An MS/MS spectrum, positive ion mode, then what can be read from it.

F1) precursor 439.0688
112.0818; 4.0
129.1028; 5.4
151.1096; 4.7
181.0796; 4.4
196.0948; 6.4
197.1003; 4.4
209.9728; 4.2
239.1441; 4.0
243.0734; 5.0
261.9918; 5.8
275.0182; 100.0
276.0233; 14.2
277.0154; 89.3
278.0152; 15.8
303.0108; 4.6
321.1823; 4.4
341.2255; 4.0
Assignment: Mass differences fit C6H10O5 to 277.0154. Fragments with one fitting formula: 129.1028 C6H13N2O+. It comes off at 3.4 min.

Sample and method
Source given for the study: Porites
Mass spectrometer: maXis
Method: maXis QTOF
Project: Coral Interface Metabolomics
